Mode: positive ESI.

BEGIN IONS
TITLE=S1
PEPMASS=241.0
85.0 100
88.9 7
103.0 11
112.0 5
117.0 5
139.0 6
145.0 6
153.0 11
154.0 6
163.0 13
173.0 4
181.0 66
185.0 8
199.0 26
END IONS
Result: Reads as inorganic or metal-containing ion. (p = 0.80). Retention 3.6 min.

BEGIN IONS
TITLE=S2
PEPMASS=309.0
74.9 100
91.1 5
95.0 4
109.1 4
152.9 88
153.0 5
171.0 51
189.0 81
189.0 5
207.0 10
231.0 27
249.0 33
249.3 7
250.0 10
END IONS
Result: Reads as inorganic or metal-containing ion. (p = 0.80). Retention 3.1 min.

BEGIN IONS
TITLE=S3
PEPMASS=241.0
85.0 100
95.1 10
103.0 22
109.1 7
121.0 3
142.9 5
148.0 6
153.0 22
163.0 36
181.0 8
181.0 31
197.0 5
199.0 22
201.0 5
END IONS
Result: Reads as inorganic or metal-containing ion. (p = 0.80). Retention 3.4 min.

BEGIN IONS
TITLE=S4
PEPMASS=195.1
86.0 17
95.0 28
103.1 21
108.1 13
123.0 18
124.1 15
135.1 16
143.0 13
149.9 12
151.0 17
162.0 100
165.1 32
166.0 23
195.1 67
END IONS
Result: Tentative composition C10H11O4+. (p = 0.66). Retention 3.7 min.

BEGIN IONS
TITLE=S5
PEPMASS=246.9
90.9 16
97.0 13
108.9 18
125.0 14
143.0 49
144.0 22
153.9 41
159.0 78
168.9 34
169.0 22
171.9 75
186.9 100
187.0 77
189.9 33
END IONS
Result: Reads as inorganic or metal-containing ion. This scan alone may not settle the call. (p = 0.63). Retention 3.6 min.

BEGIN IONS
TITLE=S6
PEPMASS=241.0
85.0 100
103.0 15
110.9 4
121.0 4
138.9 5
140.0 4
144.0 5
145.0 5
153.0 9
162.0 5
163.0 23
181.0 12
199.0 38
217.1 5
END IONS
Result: Reads as inorganic or metal-containing ion. This scan alone may not settle the call. (p = 0.65). Retention 3.1 min.

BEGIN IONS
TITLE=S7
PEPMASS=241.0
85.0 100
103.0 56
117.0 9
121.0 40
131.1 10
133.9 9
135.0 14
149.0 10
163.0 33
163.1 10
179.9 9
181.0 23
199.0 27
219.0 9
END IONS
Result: Reads as inorganic or metal-containing ion. (p = 0.80). Retention 3.1 min.

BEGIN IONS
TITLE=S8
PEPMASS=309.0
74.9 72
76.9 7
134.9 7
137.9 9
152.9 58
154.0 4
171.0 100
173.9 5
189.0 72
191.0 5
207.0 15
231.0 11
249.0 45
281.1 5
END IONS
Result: Reads as inorganic or metal-containing ion. (p = 0.80). Retention 3.5 min.

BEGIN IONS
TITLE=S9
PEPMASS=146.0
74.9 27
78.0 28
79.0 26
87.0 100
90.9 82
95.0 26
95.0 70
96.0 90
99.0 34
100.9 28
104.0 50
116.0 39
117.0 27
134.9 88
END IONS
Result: Reads as inorganic or metal-containing ion. This scan alone may not settle the call. (p = 0.58). Retention 3.3 min.

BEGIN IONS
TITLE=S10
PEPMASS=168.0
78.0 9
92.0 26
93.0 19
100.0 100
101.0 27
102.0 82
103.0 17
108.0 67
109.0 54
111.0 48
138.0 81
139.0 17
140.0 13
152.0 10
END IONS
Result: Likely magnesium adduct ion: MgC5H8N2OS+. (p = 0.67). Retention 3.4 min.

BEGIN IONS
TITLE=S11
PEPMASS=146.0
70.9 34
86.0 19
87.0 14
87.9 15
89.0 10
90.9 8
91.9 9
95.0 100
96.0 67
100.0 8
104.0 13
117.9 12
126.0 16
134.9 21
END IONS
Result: Reads as inorganic or metal-containing ion. This scan alone may not settle the call. (p = 0.58). Retention 3.8 min.

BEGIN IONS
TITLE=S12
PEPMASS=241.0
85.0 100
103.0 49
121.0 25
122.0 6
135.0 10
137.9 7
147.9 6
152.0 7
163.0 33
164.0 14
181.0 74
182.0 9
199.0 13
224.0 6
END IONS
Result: Reads as inorganic or metal-containing ion. (p = 0.80). Retention 3.6 min.

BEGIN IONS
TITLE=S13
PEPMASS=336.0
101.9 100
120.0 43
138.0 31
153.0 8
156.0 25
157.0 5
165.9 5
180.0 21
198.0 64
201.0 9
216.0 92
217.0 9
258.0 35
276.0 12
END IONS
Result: Reads as inorganic or metal-containing ion. (p = 0.80). Retention 3.2 min.

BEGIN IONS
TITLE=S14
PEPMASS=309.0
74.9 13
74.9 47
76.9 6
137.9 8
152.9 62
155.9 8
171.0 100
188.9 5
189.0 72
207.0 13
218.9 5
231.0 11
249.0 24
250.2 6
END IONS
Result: Reads as inorganic or metal-containing ion. (p = 0.80). Retention 3.5 min.

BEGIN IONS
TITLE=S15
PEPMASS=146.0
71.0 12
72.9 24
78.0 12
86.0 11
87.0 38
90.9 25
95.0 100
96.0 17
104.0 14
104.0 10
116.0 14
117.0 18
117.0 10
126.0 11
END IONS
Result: Reads as inorganic or metal-containing ion. This scan alone may not settle the call. (p = 0.58). Retention 3.8 min.

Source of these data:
Mass spectrometer: Maxis II HD Bruker q-TOF
Run type: standard
Dataset: NIH NPAC ACONN Natural Products 2179 Standards analyzed by untargeted LC-MS/MS in positive ion mode part 2
Tags: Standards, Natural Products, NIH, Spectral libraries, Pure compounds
